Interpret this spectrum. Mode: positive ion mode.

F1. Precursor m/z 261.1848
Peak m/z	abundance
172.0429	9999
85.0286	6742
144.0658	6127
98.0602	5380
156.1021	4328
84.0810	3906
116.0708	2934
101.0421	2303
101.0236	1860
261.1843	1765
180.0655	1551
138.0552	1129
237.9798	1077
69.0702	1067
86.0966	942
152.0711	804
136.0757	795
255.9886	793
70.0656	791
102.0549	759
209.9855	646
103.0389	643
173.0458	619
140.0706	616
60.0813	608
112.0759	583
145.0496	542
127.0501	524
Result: Fragments with one fitting formula: 86.0966 C5H12N+, 85.0286 C4H5O2+, 84.0810 C5H10N+, 70.0656 C4H8N+, 69.0702 C5H9+, 60.0813 C3H10N+. No formula scored well. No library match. Retention time: 0.5 min.

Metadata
Sample origin: Homo sapiens
Mass spectrometer: Q Exactive
Preparation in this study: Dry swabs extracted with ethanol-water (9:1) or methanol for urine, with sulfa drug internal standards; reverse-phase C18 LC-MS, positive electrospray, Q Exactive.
Extract: methanol
Method: C18 positive ESI, Q Exactive
Clinical group: healthy
Material: urine
Data set: Amerindians UrbanizationGradient
Tags: feces, urine, skin, urban
